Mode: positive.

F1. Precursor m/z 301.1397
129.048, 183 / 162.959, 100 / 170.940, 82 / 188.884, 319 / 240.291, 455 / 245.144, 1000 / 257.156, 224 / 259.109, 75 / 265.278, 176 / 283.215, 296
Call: Best ion formula, uncertain: C16H22NaO4+. This scan alone may not settle the call. Elutes at 1969 s.

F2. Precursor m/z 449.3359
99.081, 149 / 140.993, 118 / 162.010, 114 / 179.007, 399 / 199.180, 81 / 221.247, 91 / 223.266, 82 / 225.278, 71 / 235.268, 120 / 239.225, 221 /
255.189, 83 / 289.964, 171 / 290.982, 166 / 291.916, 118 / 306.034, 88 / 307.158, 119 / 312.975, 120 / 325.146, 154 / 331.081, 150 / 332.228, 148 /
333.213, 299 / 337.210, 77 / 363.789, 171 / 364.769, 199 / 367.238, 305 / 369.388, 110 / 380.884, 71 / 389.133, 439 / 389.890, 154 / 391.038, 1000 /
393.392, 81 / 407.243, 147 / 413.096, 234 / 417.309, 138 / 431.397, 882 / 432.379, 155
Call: Best ion formula, uncertain: C26H45N2O4+. This scan alone may not settle the call. Much of the strong signal is not assigned to this ion. Elutes at 1968 s.

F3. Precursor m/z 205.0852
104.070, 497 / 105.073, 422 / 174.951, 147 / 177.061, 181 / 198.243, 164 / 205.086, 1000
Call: Composition C12H13O3+; not identified further. This scan alone may not settle the call. Elutes at 1960 s.

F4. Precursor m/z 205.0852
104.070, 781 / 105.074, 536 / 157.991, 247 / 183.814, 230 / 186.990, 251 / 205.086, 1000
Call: Best ion formula, uncertain: C12H13O3+. This scan alone may not settle the call. Elutes at 1979 s.

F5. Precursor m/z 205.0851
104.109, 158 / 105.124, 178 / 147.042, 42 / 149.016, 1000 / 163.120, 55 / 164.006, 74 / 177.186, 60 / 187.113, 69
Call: Best ion formula, uncertain: C12H13O3+. This scan alone may not settle the call. Much of the strong signal is not assigned to this ion. Elutes at 1951 s.

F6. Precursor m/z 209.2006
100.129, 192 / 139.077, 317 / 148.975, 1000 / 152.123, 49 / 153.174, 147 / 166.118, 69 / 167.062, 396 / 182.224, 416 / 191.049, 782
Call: Reads as siloxane background ion. This scan alone may not settle the call. Elutes at 1966 s.

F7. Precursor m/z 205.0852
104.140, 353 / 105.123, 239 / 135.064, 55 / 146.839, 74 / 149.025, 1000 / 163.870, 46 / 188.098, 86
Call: Composition C12H13O3+; not identified further. This scan alone may not settle the call. Elutes at 1961 s.

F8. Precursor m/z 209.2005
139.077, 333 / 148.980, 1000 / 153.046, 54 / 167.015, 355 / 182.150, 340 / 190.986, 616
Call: Reads as siloxane background ion. This scan alone may not settle the call. Elutes at 1976 s.

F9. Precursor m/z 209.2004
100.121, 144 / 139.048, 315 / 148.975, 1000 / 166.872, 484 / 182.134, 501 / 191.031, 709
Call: Reads as siloxane background ion. This scan alone may not settle the call. Elutes at 1957 s.

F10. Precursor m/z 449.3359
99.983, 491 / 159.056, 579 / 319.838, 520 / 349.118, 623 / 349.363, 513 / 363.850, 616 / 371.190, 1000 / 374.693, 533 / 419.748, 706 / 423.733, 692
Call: Best ion formula, uncertain: C26H45N2O4+. This scan alone may not settle the call. Elutes at 1967 s.

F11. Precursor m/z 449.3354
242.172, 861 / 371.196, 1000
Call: Composition C26H45N2O4+; not identified further. This scan alone may not settle the call. Elutes at 1976 s.

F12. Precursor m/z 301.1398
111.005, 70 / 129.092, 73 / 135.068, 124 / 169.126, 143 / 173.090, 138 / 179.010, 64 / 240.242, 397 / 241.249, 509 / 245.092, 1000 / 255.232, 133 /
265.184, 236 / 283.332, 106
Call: Best ion formula, uncertain: C16H22NaO4+. This scan alone may not settle the call. Elutes at 1960 s.

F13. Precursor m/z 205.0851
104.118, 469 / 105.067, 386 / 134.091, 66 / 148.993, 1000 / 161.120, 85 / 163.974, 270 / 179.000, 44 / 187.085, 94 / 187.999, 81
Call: Best ion formula, uncertain: C12H13O3+. This scan alone may not settle the call. Much of the strong signal is not assigned to this ion. Elutes at 1970 s.

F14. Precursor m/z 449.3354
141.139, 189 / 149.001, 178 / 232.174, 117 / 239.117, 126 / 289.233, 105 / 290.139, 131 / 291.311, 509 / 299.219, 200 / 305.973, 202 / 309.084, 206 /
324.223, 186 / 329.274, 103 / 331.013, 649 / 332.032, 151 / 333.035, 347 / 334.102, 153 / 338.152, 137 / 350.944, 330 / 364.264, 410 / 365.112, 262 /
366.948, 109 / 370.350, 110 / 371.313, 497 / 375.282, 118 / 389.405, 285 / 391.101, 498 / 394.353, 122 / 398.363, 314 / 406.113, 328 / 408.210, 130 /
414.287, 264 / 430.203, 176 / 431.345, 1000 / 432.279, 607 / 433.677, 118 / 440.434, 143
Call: Composition C26H45N2O4+; not identified further. This scan alone may not settle the call. Much of the strong signal is not assigned to this ion. Elutes at 1977 s.

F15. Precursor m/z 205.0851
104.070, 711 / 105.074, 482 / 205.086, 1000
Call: Best ion formula, uncertain: C12H13O3+. This scan alone may not settle the call. Elutes at 1969 s.

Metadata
Sample origin: Homo sapiens
Instrument: LTQ Velos ETD
Preparation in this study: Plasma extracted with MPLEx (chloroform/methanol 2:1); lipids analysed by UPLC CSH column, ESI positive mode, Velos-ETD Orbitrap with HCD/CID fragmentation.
Method: LC-MS/MS lipidomics, positive mode
Clinical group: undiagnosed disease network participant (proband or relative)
Material: blood plasma
Title: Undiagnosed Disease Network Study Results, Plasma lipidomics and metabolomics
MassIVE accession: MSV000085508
